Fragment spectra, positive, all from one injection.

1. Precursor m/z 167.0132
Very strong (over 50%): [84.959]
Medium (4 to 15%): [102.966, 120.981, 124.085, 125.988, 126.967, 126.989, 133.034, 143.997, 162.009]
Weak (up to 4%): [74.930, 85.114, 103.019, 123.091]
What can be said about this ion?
Likely inorganic or metal-containing ion. (p = 0.80). It comes off at 5.1 min.

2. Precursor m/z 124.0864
Very strong (over 50%): [124.085 [C6H10N3+ precursor]]
Medium (4 to 15%): [83.062]
Weak (up to 4%): [81.031 [C3H3N3+•], 82.052]
Best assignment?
Composition C6H10N3+; not identified further. (p = 1.00). It comes off at 7.7 min.

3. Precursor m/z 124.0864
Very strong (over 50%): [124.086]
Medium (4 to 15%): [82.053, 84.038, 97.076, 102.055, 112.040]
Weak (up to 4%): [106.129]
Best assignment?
Composition C6H10N3+; not identified further. This scan alone may not settle the call. It comes off at 7.9 min.

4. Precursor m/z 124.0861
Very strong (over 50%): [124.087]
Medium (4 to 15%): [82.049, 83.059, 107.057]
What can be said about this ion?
Composition C6H10N3+; not identified further. It comes off at 7.8 min.

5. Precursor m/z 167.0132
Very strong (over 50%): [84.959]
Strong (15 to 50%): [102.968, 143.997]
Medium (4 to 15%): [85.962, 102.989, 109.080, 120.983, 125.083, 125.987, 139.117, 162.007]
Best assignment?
Likely inorganic or metal-containing ion. (p = 0.80). It comes off at 5.6 min.

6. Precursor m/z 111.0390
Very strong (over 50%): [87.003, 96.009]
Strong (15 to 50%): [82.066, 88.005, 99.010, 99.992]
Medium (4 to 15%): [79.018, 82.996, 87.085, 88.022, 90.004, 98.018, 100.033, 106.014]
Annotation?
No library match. No confident formula. It comes off at 5.3 min.

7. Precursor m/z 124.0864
Very strong (over 50%): [124.086 [C6H10N3+ precursor]]
Medium (4 to 15%): [83.060 [C4H7N2+]]
Weak (up to 4%): [82.943]
Identity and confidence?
Composition C6H10N3+; not identified further. This scan alone may not settle the call. (p = 0.97). It comes off at 8.0 min.

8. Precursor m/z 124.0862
Very strong (over 50%): [124.087 [C6H10N3+ precursor]]
Weak (up to 4%): [84.055 [C3H6N3+], 109.090]
Annotation?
C6H10N3+; most likely C6H9N3 as [M+H]+. No structure assigned. This scan alone may not settle the call. (p = 0.84). It comes off at 8.0 min.
Structure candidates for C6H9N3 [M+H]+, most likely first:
- benzene-1,3,5-triamine, Nc1cc(N)cc(N)c1 0.33
- benzene-1,2,4-triamine, Nc1ccc(N)c(N)c1 0.05
- 3-[(Z)-prop-1-enyl]imidazol-4-amine, CC=Cn1cncc1N 0.04
- not listed 0.58

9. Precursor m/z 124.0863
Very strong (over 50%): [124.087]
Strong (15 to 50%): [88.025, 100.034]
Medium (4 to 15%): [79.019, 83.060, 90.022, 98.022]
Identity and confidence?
Best ion formula, uncertain: C6H10N3+. This scan alone may not settle the call. It comes off at 6.1 min.

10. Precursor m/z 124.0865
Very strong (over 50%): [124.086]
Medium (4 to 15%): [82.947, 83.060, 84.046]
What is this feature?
Best ion formula, uncertain: C6H10N3+. It comes off at 7.8 min.

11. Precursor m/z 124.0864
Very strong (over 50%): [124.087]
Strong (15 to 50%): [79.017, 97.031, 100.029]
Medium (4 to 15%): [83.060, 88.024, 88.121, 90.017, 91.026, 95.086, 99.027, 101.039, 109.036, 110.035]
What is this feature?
Best ion formula, uncertain: C6H10N3+. This scan alone may not settle the call. It comes off at 6.2 min.

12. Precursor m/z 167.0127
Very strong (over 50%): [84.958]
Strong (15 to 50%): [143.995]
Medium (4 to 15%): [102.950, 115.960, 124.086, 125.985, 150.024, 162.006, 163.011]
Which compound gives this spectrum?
Likely inorganic or metal-containing ion. (p = 0.80). It comes off at 6.1 min.

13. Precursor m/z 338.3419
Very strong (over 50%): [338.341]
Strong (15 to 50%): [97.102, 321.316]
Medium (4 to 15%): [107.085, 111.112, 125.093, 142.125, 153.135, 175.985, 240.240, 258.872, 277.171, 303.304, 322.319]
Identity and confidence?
Composition C22H44NO+; not identified further. It comes off at 7.7 min.

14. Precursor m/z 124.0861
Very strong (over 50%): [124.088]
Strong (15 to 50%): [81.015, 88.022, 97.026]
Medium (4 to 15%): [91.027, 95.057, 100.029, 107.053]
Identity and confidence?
Best ion formula, uncertain: C6H10N3+. This scan alone may not settle the call. It comes off at 6.3 min.

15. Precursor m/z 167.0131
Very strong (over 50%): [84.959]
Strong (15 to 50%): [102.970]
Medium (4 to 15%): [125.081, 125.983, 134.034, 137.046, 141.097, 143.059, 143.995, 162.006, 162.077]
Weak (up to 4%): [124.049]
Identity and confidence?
Likely inorganic or metal-containing ion. (p = 0.80). It comes off at 5.1 min.

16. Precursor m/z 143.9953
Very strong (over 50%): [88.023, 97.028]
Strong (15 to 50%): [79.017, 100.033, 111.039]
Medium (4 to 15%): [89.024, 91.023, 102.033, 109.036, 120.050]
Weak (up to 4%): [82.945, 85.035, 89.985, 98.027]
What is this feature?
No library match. No confident formula. Fragments with one fitting formula: 79.017 C5H3O+. It comes off at 6.0 min.

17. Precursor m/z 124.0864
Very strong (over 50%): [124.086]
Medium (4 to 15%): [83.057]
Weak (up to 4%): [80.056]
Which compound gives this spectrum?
Composition C6H10N3+; not identified further. This scan alone may not settle the call. It comes off at 7.9 min.

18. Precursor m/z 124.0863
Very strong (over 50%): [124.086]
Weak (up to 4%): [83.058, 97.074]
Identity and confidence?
Composition C6H10N3+; not identified further. This scan alone may not settle the call. It comes off at 8.5 min.

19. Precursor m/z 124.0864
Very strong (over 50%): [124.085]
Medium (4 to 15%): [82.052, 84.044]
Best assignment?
Tentatively 2-amino-4,6-dimethylpyrimidine, Cc1cc(C)nc(N)n1 (C6H9N3, [M+H]+). Class: Diazines. This scan alone may not settle the call. (p = 0.55). It comes off at 7.3 min.
Structure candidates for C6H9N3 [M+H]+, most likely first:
- 2-amino-4,6-dimethylpyrimidine, Cc1cc(C)nc(N)n1 0.55
- 2,5-dimethylpyrimidin-4-amine, Cc1ncc(C)c(N)n1 0.06
- not listed 0.39

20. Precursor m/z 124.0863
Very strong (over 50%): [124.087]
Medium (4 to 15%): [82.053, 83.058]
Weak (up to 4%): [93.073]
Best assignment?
Best ion formula, uncertain: C6H10N3+. It comes off at 7.9 min.

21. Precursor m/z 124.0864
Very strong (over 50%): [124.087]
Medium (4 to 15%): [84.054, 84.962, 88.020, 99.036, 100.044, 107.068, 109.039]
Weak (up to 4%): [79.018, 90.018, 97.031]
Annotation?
Best ion formula, uncertain: C6H10N3+. This scan alone may not settle the call. It comes off at 6.2 min.

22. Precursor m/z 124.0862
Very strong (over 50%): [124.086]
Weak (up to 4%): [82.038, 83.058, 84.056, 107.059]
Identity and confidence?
Composition C6H10N3+; not identified further. This scan alone may not settle the call. It comes off at 8.2 min.

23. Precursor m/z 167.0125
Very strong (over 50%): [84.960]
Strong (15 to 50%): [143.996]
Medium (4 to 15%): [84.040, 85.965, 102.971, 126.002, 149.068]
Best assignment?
Reads as calcium adduct ion (CaC5H7N2O2+). (p = 0.89). It comes off at 5.1 min.

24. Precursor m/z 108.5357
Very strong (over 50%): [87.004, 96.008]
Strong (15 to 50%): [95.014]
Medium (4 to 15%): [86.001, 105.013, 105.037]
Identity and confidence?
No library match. No confident formula. It comes off at 4.1 min.

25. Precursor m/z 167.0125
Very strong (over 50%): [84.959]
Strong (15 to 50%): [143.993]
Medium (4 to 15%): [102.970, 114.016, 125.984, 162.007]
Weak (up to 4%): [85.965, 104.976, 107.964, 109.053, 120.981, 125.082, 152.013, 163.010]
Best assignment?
Likely inorganic or metal-containing ion. (p = 0.80). It comes off at 5.0 min.

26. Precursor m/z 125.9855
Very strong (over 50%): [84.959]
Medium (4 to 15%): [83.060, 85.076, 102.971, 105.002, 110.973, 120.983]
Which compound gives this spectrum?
Reads as calcium adduct ion (CaC3H4NO2+). This scan alone may not settle the call. (p = 0.85). It comes off at 5.0 min.

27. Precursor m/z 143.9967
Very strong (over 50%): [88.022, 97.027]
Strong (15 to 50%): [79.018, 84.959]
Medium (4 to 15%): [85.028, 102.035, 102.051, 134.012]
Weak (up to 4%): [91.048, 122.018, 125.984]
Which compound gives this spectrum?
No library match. No confident formula. Fragments with one fitting formula: 79.018 C5H3O+. It comes off at 5.5 min.

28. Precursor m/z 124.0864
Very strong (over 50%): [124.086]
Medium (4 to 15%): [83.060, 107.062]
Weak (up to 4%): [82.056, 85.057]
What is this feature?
Composition C6H10N3+; not identified further. This scan alone may not settle the call. It comes off at 8.3 min.

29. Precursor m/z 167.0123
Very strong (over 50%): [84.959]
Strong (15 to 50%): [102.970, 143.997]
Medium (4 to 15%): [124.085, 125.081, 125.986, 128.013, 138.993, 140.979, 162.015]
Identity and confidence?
Likely inorganic or metal-containing ion. (p = 0.80). It comes off at 5.0 min.

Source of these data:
MS platform: maXis
Run type: blank
Method: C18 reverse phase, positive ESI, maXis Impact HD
Title: HMP cultures full set
Keywords: bacteria, cultures, gut
